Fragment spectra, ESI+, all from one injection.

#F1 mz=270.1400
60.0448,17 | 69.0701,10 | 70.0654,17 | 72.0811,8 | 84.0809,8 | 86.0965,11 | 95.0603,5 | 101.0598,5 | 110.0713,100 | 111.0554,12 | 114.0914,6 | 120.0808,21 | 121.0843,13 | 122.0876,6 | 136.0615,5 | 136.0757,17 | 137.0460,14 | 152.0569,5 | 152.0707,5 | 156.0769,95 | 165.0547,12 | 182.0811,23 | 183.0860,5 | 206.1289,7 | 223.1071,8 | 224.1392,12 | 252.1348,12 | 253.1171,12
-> Small ions: 111.0554 C5H7N2O+, 70.0654 C4H8N+, 69.0701 C5H9+, 60.0448 C2H6NO+. Commonly read as 70.0654 (proline immonium), though other structures fit. Eluted at 0.5 min.

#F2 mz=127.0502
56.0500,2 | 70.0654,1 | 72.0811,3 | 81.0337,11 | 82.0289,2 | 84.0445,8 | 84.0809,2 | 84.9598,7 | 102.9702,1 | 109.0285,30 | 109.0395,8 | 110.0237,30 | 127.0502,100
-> [M+H]+ of C5H6N2O2, probably Thymine, Cc1cnc(O)nc1O. Eluted at 0.5 min.

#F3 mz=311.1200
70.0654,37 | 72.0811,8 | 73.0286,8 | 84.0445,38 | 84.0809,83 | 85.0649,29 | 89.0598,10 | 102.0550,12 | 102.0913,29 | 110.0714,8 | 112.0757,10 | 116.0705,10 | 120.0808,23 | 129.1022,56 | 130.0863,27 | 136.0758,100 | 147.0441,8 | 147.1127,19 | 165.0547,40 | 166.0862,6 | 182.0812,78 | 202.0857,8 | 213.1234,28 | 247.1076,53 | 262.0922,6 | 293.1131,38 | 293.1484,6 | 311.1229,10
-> Small ions: 147.1127 C6H15N2O2+, 136.0758 C8H10NO+, 130.0863 C6H12NO2+, 129.1022 C6H13N2O+, 120.0808 C8H10N+, 116.0705 C5H10NO2+, 112.0757 C6H10NO+, 102.0913 C5H12NO+, 102.0550 C4H8NO2+, 89.0598 C4H9O2+, 85.0649 C5H9O+, 84.0809 C5H10N+, 84.0445 C4H6NO+, 73.0286 C3H5O2+, 72.0811 C4H10N+, 70.0654 C4H8N+. Commonly read as 136.0758 (tyrosine immonium), 120.0808 (phenylalanine immonium), 84.0809 (lysine or pipecolate immonium), though other structures fit. Eluted at 0.5 min.

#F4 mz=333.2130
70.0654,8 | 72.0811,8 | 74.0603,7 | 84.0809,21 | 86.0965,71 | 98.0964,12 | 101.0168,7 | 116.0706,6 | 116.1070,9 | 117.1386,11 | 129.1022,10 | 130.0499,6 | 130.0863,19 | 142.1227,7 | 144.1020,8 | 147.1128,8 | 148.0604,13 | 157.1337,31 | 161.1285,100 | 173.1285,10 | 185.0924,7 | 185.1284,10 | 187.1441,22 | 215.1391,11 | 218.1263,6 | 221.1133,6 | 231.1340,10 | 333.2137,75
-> C14H29N4O5+; most likely C14H28N4O5 as [M+H]+. No structure assigned. (p = 0.89). Eluted at 0.5 min.
Annotated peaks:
  70.0654 C4H8N+
  72.0811 C4H10N+
  74.0603 C3H8NO+
  84.0809 C5H10N+
  86.0965 C5H12N+
  98.0964 C6H12N+
  116.0706 C5H10NO2+
  116.1070 C6H14NO+
  117.1386 C6H17N2+
  129.1022 C6H13N2O+
  130.0499 C5H8NO3+
  130.0863 C6H12NO2+
  142.1227 C8H16NO+
  144.1020 C7H14NO2+
  147.1128 C6H15N2O2+
  148.0604 C5H10NO4+
  157.1337 C8H17N2O+
  161.1285 C7H17N2O2+
  173.1285 C8H17N2O2+
  185.0924 C8H13N2O3+
  185.1284 C9H17N2O2+
  187.1441 C9H19N2O2+
  215.1391 C10H19N2O3+
  221.1133 C8H17N2O5+
  231.1340 C10H19N2O4+
  333.2137 C14H29N4O5+ (precursor)

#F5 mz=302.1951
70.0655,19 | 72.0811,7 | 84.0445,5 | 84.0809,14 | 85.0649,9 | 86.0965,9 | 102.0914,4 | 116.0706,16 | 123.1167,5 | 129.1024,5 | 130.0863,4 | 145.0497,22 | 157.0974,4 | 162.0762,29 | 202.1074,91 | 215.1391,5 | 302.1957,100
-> [M+H]+ of C15H27NO5; best candidate, uncertain: CC1(C)CC(O)CC(C)(C)N1CCOC(=O)CCC(=O)O. (p = 0.69). Eluted at 0.5 min.
Annotated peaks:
  70.0655 C4H8N+
  72.0811 C4H10N+
  84.0445 C4H6NO+
  84.0809 C5H10N+
  85.0649 C5H9O+
  86.0965 C5H12N+
  102.0914 C5H12NO+
  116.0706 C5H10NO2+
  123.1167 C9H15+
  130.0863 C6H12NO2+
  145.0497 C6H9O4+
  162.0762 C6H12NO4+
  202.1074 C9H16NO4+
  302.1957 C15H28NO5+ (precursor)
Chance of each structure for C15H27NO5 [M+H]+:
  CC1(C)CC(O)CC(C)(C)N1CCOC(=O)CCC(=O)O (0.69)
  none of these (0.31)

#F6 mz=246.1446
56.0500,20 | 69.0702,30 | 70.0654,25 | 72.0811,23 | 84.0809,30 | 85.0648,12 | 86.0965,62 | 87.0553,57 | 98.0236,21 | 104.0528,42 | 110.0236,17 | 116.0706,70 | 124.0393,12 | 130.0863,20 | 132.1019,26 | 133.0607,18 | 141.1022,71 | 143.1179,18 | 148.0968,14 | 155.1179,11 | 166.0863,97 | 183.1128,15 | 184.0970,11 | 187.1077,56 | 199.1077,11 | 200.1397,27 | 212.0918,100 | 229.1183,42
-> C10H20N3O4+; most likely C10H19N3O4 as [M+H]+. No structure assigned. Likely class: Carboxylic acids and derivatives. (p = 0.95). Eluted at 0.5 min.
Annotated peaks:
  56.0500 C3H6N+
  69.0702 C5H9+
  70.0654 C4H8N+
  72.0811 C4H10N+
  84.0809 C5H10N+
  85.0648 C5H9O+
  86.0965 C5H12N+
  87.0553 C3H7N2O+
  98.0236 C4H4NO2+
  110.0236 C5H4NO2+
  116.0706 C5H10NO2+
  124.0393 C6H6NO2+
  130.0863 C6H12NO2+
  132.1019 C6H14NO2+
  133.0607 C4H9N2O3+
  141.1022 C7H13N2O+
  143.1179 C7H15N2O+
  148.0968 C6H14NO3+ loss of C4H6N2O
  155.1179 C8H15N2O+ loss of C2H5NO3
  166.0863 C9H12NO2+ loss of CH8N2O2
  183.1128 C9H15N2O2+ loss of CH5NO2
  184.0970 C9H14NO3+ loss of CH6N2O
  187.1077 C8H15N2O3+ loss of C2H5NO
  199.1077 C9H15N2O3+ loss of CH5NO
  200.1397 C9H18N3O2+ loss of CH2O2
  229.1183 C10H17N2O4+ loss of NH3
Chance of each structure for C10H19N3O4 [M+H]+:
  Asparaginyl-Isoleucine, CCC(C)C(NC(=O)C(N)CC(N)=O)C(=O)O (0.18)
  Asn-Leu, CC(C)CC(NC(=O)C(N)CC(N)=O)C(=O)O (0.04)
  none of these (0.78)

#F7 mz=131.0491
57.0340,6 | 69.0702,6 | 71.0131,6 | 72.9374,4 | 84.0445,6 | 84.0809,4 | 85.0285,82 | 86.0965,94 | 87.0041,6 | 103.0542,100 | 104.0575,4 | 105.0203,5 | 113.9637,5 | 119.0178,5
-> Mass differences fit CO to 103.0542. Small ions: 103.0542 C8H7+, 69.0702 C5H9+, 57.0340 C3H5O+. Eluted at 0.5 min.

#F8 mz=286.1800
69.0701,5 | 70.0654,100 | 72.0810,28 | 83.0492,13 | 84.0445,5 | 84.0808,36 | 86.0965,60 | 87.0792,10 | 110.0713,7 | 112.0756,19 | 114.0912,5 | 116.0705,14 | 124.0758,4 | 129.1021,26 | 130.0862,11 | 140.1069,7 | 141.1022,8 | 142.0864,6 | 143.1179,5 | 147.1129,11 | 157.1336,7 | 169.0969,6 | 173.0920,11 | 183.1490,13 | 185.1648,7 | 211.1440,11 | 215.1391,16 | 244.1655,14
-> Small ions: 142.0864 C7H12NO2+, 116.0705 C5H10NO2+, 86.0965 C5H12N+, 84.0808 C5H10N+, 83.0492 C5H7O+, 72.0810 C4H10N+, 70.0654 C4H8N+, 69.0701 C5H9+. Commonly read as 86.0965 (leucine or isoleucine immonium), 84.0808 (lysine or pipecolate immonium), 70.0654 (proline immonium), though other structures fit. Ranked ion formulas (unconfirmed): C18H24NO2+, score 0.50. Eluted at 0.5 min.

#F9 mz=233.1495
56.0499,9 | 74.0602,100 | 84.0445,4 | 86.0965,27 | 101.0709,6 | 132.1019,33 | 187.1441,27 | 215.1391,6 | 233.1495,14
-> C10H21N2O4+; most likely C10H20N2O4 as [M+H]+. No structure assigned. Likely class: Carboxylic acids and derivatives. (p = 0.98). Eluted at 0.6 min.
Annotated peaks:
  56.0499 C3H6N+
  74.0602 C3H8NO+
  84.0445 C4H6NO+
  86.0965 C5H12N+
  101.0709 C4H9N2O+
  132.1019 C6H14NO2+
  187.1441 C9H19N2O2+ loss of CH2O2
  215.1391 C10H19N2O3+ loss of H2O
  233.1495 C10H21N2O4+ (precursor)
Chance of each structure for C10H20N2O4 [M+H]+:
  Threonylleucine, CC(C)CC(NC(=O)C(N)C(C)O)C(=O)O (0.30)
  Thr-Ile, CCC(C)C(NC(=O)C(N)C(C)O)C(=O)O (0.10)
  none of these (0.60)

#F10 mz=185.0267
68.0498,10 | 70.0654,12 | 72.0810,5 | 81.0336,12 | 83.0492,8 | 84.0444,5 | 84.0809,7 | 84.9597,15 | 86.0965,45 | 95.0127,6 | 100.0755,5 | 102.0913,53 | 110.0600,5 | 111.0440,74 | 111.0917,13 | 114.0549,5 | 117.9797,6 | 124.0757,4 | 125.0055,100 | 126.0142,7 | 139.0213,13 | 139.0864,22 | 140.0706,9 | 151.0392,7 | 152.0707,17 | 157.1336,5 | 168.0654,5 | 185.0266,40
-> Mass differences fit CH2O2 to 139.0213, C2H4O2 to 125.0055. Small ions: 95.0127 C5H3O2+, 83.0492 C5H7O+, 81.0336 C5H5O+. Eluted at 0.6 min.

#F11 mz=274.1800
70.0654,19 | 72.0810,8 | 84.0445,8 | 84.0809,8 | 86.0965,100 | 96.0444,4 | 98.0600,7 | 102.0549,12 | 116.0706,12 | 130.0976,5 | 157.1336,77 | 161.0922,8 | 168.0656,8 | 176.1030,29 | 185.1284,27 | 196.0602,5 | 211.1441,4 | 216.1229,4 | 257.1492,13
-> Ion formula probably C17H24NO2+. A better scan would help confirm this. Some main peaks are unassigned, so the spectrum may be mixed. Eluted at 0.6 min.

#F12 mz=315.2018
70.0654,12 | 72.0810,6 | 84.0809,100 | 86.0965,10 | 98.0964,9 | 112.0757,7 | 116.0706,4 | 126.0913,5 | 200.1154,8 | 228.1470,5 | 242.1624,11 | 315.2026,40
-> Ion formula probably C14H27N4O4+. The call may need more than this one scan. (p = 0.60). Eluted at 0.6 min.
Annotated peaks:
  70.0654 C4H8N+
  72.0810 C4H10N+
  84.0809 C5H10N+
  86.0965 C5H12N+
  98.0964 C6H12N+
  112.0757 C6H10NO+
  116.0706 C5H10NO2+
  126.0913 C7H12NO+
  315.2026 C14H27N4O4+ (precursor)

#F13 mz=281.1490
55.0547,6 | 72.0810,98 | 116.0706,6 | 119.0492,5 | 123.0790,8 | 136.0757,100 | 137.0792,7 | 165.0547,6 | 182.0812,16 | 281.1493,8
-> Tentatively Val-Tyr, CC(C)C(N)C(=O)NC(Cc1ccc(O)cc1)C(=O)O or a related isomer (C14H20N2O4, [M+H]+). Likely class: Carboxylic acids and derivatives. (p = 0.69). Eluted at 0.6 min.
Annotated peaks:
  55.0547 C4H7+
  72.0810 C4H10N+
  116.0706 C5H10NO2+
  119.0492 C8H7O+
  136.0757 C8H10NO+
  165.0547 C9H9O3+
  182.0812 C9H12NO3+ loss of C5H9NO
  281.1493 C14H21N2O4+ (precursor)
Chance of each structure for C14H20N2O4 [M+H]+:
  Val-Tyr, CC(C)C(N)C(=O)NC(Cc1ccc(O)cc1)C(=O)O (0.22)
  Tyrosyl-Valine, CC(C)C(NC(=O)C(N)Cc1ccc(O)cc1)C(=O)O (0.05)
  none of these (0.73)

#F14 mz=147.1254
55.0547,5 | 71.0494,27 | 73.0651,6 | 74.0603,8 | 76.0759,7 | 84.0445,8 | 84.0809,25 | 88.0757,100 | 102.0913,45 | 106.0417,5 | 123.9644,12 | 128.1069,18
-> Small ions: 102.0913 C5H12NO+, 88.0757 C4H10NO+, 76.0759 C3H10NO+, 74.0603 C3H8NO+, 73.0651 C4H9O+. Eluted at 0.6 min.

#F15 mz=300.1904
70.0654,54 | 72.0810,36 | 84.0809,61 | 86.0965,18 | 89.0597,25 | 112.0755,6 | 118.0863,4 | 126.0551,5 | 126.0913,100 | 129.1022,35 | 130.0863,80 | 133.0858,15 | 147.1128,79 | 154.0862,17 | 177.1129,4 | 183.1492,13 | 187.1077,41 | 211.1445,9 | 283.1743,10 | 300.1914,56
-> C14H26N3O4+; most likely C14H25N3O4 as [M+H]+. No structure assigned. A better scan would help confirm this. (p = 0.80). Eluted at 0.6 min.
Annotated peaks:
  70.0654 C4H8N+
  72.0810 C4H10N+
  84.0809 C5H10N+
  86.0965 C5H12N+
  112.0755 C6H10NO+
  118.0863 C5H12NO2+
  126.0551 C6H8NO2+
  126.0913 C7H12NO+
  129.1022 C6H13N2O+
  130.0863 C6H12NO2+
  147.1128 C6H15N2O2+
  154.0862 C8H12NO2+
  183.1492 C10H19N2O+
  187.1077 C8H15N2O3+
  211.1445 C11H19N2O2+ loss of C3H7NO2
  300.1914 C14H26N3O4+ (precursor)

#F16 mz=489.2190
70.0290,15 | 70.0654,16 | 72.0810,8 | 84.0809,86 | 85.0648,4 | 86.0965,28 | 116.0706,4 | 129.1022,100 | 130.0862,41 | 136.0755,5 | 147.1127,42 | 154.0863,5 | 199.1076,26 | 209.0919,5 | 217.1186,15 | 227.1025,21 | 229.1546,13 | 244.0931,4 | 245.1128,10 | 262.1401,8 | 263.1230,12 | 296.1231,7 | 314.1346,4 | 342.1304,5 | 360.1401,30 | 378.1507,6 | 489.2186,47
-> Small ions: 147.1127 C6H15N2O2+, 86.0965 C5H12N+, 84.0809 C5H10N+, 72.0810 C4H10N+, 70.0654 C4H8N+, 70.0290 C3H4NO+. Commonly read as 86.0965 (leucine or isoleucine immonium), 84.0809 (lysine or pipecolate immonium), 70.0654 (proline immonium), though other structures fit. Ranked ion formulas (unconfirmed): C20H33N4O10+, score 0.16. Eluted at 0.6 min.

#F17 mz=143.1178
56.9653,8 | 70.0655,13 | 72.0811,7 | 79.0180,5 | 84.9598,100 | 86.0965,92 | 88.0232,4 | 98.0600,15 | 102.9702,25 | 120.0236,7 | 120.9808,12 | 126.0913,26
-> Ion formula probably C7H15N2O+. (p = 0.81). Eluted at 0.6 min.
Annotated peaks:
  70.0655 C4H8N+ loss of C3H7NO
  72.0811 C4H10N+ loss of C3H5NO
  86.0965 C5H12N+ loss of C2H3NO
  98.0600 C5H8NO+ loss of C2H7N
  126.0913 C7H12NO+ loss of NH3

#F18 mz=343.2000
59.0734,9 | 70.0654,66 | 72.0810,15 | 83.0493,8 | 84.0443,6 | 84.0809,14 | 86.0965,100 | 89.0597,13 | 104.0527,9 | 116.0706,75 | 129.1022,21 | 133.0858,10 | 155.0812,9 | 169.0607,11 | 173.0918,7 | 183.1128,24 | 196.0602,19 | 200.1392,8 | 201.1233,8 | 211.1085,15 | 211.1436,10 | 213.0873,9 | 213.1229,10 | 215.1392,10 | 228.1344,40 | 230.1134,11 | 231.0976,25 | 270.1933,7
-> Small ions: 173.0918 C7H13N2O3+, 169.0607 C7H9N2O3+, 116.0706 C5H10NO2+, 89.0597 C4H9O2+, 86.0965 C5H12N+, 84.0809 C5H10N+, 84.0443 C4H6NO+, 83.0493 C5H7O+, 72.0810 C4H10N+, 70.0654 C4H8N+. Commonly read as 86.0965 (leucine or isoleucine immonium), 70.0654 (proline immonium), though other structures fit. Eluted at 0.6 min.

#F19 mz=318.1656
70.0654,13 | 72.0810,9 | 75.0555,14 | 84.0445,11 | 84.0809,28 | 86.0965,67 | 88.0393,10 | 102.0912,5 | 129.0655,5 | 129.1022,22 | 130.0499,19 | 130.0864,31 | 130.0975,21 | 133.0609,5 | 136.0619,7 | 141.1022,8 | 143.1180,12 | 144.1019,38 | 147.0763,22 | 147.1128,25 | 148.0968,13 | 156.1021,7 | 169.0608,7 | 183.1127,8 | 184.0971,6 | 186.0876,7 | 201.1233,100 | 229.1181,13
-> C13H24N3O6+; most likely C13H23N3O6 as [M+H]+. No structure assigned. (p = 0.78). Eluted at 0.6 min.
Annotated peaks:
  70.0654 C4H8N+
  72.0810 C4H10N+
  75.0555 C2H7N2O+
  84.0445 C4H6NO+
  84.0809 C5H10N+
  86.0965 C5H12N+
  88.0393 C3H6NO2+
  102.0912 C5H12NO+
  129.0655 C5H9N2O2+
  129.1022 C6H13N2O+
  130.0499 C5H8NO3+
  130.0864 C6H12NO2+
  130.0975 C5H12N3O+
  133.0609 C4H9N2O3+
  141.1022 C7H13N2O+
  143.1180 C7H15N2O+
  144.1019 C7H14NO2+
  147.0763 C5H11N2O3+
  147.1128 C6H15N2O2+
  148.0968 C6H14NO3+
  156.1021 C8H14NO2+
  169.0608 C7H9N2O3+
  183.1127 C9H15N2O2+
  184.0971 C9H14NO3+
  186.0876 C7H12N3O3+
  201.1233 C9H17N2O3+
  229.1181 C10H17N2O4+ loss of C3H7NO2
Chance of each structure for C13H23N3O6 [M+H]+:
  Asp-Ile-Ala, CCC(C)C(NC(=O)C(N)CC(=O)O)C(=O)NC(C)C(=O)O (0.14)
  Ile-Asp-Ala, CCC(C)C(N)C(=O)NC(CC(=O)O)C(=O)NC(C)C(=O)O (0.13)
  Leu-Asp-Ala, CC(C)CC(N)C(=O)NC(CC(=O)O)C(=O)NC(C)C(=O)O (0.10)
  none of these (0.63)

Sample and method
Source given for the study: environmental samples
Instrument: Q Exactive
Study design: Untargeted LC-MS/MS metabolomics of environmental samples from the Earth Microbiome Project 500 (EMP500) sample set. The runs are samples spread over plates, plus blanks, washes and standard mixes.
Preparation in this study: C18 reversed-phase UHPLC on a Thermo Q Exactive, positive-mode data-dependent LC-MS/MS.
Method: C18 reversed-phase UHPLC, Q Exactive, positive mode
Title: EMP 500 Metabolomics
Tags: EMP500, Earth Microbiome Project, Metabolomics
